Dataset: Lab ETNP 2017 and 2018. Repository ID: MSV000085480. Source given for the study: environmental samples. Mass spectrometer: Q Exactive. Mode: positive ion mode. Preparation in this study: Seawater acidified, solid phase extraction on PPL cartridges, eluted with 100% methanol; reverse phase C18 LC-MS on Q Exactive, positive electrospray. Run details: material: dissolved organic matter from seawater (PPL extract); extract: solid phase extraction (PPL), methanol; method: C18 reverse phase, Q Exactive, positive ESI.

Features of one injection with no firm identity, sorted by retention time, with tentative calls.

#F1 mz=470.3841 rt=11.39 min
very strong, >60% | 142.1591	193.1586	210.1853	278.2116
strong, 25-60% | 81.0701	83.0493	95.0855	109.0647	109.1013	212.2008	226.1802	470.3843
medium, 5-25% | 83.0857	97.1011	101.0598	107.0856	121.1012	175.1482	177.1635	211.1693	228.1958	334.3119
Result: The ion is C27H52NO5+. A better scan would help confirm this.
Peak assignments: 81.0701 C6H9+; 83.0493 C5H7O+; 83.0857 C6H11+; 95.0855 C7H11+; 97.1011 C7H13+; 101.0598 C5H9O2+; 107.0856 C8H11+; 109.0647 C7H9O+; 109.1013 C8H13+; 121.1012 C9H13+; 175.1482 C13H19+; 177.1635 C13H21+; 193.1586 C13H21O+; 210.1853 C13H24NO+; 211.1693 C13H23O2+; 212.2008 C13H26NO+; 226.1802 C13H24NO2+; 228.1958 C13H26NO2+; 470.3843 C27H52NO5+ precursor

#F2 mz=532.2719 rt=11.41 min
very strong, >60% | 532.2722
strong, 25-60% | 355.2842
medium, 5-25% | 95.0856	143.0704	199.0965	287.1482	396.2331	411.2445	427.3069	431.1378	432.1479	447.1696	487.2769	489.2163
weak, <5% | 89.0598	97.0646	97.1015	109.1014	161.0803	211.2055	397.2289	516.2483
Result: Low-mass fragments fit 143.0704 C7H11O3+, 109.1014 C8H13+, 97.1015 C7H13+, 97.0646 C6H9O+, 95.0856 C7H11+, 89.0598 C4H9O2+. Commonly read as 89.0598 (polyethylene glycol unit), though other structures fit.

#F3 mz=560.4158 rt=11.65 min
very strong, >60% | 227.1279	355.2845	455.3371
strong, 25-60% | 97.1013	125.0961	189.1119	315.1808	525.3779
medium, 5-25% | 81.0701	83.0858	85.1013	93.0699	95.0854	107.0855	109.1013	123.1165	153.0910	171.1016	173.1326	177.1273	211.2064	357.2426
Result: Best ion formula, uncertain: C30H58NO8+.
Peak assignments: 81.0701 C6H9+; 83.0858 C6H11+; 85.1013 C6H13+; 93.0699 C7H9+; 95.0854 C7H11+; 97.1013 C7H13+; 107.0855 C8H11+; 109.1013 C8H13+; 123.1165 C9H15+; 125.0961 C8H13O+; 153.0910 C9H13O2+; 171.1016 C9H15O3+; 173.1326 C13H17+; 177.1273 C12H17O+; 189.1119 C9H17O4+; 211.2064 C14H27O+; 227.1279 C12H19O4+; 315.1808 C16H27O6+; 355.2845 C21H39O4+; 455.3371 C26H47O6+; 525.3779 C30H53O7+ loss of H2O + NH3

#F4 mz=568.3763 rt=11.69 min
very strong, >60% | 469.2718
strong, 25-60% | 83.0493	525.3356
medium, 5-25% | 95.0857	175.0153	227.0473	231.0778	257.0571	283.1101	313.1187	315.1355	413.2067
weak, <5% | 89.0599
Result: Ranked ion formulas (unconfirmed): C31H55NO6P+ (score 0.86, explains 83%). The first would be C31H54NO6P as [M+H]+. Assuming C31H55NO6P+: fragment formulas: 525.3356 C29H50O6P+, 469.2718 C25H42O6P+, 315.1355 C15H24O5P+, 283.1101 C14H20O4P+, 257.0571 C11H14O5P+, 231.0778 C10H16O4P+, 227.0473 C10H12O4P+, 175.0153 C6H8O4P+, 95.0857 C7H11+, 83.0493 C5H7O+.

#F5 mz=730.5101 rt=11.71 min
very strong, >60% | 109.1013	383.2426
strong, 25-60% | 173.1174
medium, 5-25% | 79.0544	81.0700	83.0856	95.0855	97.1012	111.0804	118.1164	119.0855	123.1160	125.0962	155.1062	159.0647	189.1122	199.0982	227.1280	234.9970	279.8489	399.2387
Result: C39H72NO11+; most likely C39H68O11 as [M+NH4]+. No structure assigned.
Peak assignments: 79.0544 C6H7+; 81.0700 C6H9+; 83.0856 C6H11+; 95.0855 C7H11+; 97.1012 C7H13+; 109.1013 C8H13+; 111.0804 C7H11O+; 119.0855 C9H11+; 123.1160 C9H15+; 125.0962 C8H13O+; 155.1062 C9H15O2+; 159.0647 C7H11O4+; 173.1174 C9H17O3+; 189.1122 C9H17O4+; 227.1280 C12H19O4+; 383.2426 C21H35O6+; 399.2387 C21H35O7+

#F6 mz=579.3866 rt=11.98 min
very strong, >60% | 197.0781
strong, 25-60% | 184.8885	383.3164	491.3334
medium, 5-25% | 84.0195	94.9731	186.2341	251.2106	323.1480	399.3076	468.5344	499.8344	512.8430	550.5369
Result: C31H56NaO8+; most likely C31H56O8 as [M+Na]+. No structure assigned. A better scan would help confirm this.
Peak assignments: 94.9731 C2NaO3+; 197.0781 C8H14NaO4+; 383.3164 C23H43O4+; 399.3076 C21H44NaO5+; 491.3334 C27H48NaO6+ loss of C4H8O2
